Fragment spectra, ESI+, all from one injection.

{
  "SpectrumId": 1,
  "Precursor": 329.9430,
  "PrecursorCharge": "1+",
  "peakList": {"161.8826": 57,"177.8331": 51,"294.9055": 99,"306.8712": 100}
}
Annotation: Likely inorganic or metal-containing ion. Retention 0.7 min.

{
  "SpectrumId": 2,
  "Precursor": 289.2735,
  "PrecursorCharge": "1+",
  "peakList": {"80.9481": 4,"81.0706": [5, "C6H9+"],"85.1018": [100, "C6H13+"],"87.0447": [6, "C4H7O2+"],"89.0603": 53,"91.9501": 5,"107.0708": [42, "C4H11O3+"],"107.9675": 7,"112.0877": 4,"124.0873": 6,"166.0974": 7,"171.1382": 9,"172.1093": 4,"184.8898": 8,"271.2064": 5}
}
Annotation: C17H37O3+; most likely C17H36O3 as [M+H]+. No structure assigned. Retention 10.9 min.

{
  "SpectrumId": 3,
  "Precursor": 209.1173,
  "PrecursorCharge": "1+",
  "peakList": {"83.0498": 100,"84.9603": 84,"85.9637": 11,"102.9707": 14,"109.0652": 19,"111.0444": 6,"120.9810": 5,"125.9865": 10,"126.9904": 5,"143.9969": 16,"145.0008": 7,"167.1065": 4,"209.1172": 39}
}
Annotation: Composition C12H17O3+; not identified further. Retention 6.5 min.

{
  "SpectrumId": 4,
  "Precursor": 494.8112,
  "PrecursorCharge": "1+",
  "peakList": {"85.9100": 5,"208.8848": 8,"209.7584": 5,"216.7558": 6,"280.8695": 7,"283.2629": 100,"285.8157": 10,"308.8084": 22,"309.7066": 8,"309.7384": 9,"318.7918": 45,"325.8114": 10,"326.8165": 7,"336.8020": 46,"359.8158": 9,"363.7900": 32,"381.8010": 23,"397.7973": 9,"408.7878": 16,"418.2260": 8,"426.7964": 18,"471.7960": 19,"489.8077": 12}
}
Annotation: Likely inorganic or metal-containing ion. Retention 11.4 min.

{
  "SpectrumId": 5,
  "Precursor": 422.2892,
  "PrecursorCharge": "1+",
  "peakList": {"83.0862": [4, "C6H11+"],"85.1018": 4,"109.1016": [47, "C8H13+"],"113.0964": [12, "C7H13O+"],"127.1119": [100, "C8H15O+"],"149.0233": [53, "C8H5O3+"]}
}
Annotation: Ion formula probably C24H40NO5+. Retention 11.0 min.

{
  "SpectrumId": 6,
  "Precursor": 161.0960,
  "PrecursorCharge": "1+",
  "peakList": {"105.0706": [25, "C8H9+"],"133.1012": [32, "C10H13+"],"146.0728": [7, "C10H10O+•"],"161.0966": [100, "C11H13O+ precursor"]}
}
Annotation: C11H13O+; most likely C11H12O as [M+H]+. No structure assigned. Retention 10.3 min.

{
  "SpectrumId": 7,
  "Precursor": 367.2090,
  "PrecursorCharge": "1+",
  "peakList": {"79.9493": 5,"113.0602": [32, "C6H9O2+"],"137.0973": [6, "C9H13O+"],"137.9700": 5,"184.8889": 6,"210.7877": 6,"255.0840": [5, "C10H16NaO6+"],"260.0792": 6,"307.1883": [8, "C16H28NaO4+"],"331.2621": 7,"334.9954": 5,"367.2097": [100, "C18H32NaO6+ precursor"]}
}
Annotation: Ion formula probably C18H32NaO6+. Retention 10.5 min.

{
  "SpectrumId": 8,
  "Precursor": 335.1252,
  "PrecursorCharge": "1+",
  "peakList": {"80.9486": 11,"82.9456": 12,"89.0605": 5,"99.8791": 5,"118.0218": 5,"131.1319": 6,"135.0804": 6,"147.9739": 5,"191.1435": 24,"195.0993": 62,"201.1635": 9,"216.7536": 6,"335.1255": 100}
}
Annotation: Composition C19H20NaO4+; not identified further. Another ion of the same compound would help confirm this. Retention 10.5 min.

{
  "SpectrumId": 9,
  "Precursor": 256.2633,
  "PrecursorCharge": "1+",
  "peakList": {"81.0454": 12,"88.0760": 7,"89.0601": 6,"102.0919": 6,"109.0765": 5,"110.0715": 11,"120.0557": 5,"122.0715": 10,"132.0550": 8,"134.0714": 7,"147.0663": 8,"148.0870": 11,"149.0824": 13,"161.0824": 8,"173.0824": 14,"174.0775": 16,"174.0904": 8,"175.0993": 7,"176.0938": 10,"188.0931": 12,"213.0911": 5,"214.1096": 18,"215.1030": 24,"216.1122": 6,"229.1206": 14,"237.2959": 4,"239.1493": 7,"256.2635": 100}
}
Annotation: Small ions: 102.0919 C5H12NO+, 88.0760 C4H10NO+. Retention 11.2 min.

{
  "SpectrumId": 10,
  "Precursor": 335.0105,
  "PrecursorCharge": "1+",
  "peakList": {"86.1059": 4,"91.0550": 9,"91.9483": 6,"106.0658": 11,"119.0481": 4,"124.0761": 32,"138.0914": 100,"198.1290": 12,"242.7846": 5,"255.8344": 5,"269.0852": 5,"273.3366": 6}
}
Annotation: Small ions: 124.0761 C7H10NO+, 106.0658 C7H8N+. Retention 6.7 min.

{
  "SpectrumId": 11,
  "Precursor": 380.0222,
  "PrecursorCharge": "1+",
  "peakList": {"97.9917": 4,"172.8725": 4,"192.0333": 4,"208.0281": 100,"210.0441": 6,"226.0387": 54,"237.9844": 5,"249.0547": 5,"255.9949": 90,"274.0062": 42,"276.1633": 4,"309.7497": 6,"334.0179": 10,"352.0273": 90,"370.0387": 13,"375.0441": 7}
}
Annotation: Precursor loses CO to 352.0273. Tentative formulas, best first: C11H14N3O8S2+ (79% of fragment height). Retention 5.6 min.

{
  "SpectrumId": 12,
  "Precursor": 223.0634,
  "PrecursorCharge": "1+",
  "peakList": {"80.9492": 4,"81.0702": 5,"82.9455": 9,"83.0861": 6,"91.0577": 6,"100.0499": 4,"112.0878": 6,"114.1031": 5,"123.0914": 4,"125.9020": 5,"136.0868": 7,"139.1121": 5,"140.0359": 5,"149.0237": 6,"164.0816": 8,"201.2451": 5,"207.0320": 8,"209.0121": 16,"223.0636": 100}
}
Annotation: Small ions: 136.0868 C7H10N3+, 83.0861 C6H11+, 81.0702 C6H9+. Retention 10.9 min.

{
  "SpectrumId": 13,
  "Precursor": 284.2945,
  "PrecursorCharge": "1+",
  "peakList": {"88.0760": [6, "C4H10NO+"],"89.0599": 2,"102.1410": 2,"109.0767": 3,"110.0714": 3,"124.0869": 3,"133.0862": 2,"172.1698": [32, "C10H22NO+"],"202.1088": 3,"204.1246": 3,"242.1403": 2,"242.1626": 3,"243.1344": 3,"250.0209": 2,"284.2947": [100, "C18H38NO+ precursor"]}
}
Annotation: Ion formula probably C18H38NO+. Possibly formed in the source. Retention 11.3 min.

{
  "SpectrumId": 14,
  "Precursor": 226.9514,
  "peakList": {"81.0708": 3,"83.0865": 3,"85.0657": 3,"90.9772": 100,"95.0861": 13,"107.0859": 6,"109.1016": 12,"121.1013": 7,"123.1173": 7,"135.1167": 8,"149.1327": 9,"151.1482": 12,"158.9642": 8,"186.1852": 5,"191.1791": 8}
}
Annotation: Reads as salt cluster ion (C3H3O6Na4+). Retention 9.7 min.

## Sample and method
MS platform: Q Exactive
Study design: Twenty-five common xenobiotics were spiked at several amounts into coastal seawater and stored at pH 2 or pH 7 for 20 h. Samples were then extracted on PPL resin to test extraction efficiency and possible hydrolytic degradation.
Material: 25 xenobiotic standards
Run type: standard
Dataset: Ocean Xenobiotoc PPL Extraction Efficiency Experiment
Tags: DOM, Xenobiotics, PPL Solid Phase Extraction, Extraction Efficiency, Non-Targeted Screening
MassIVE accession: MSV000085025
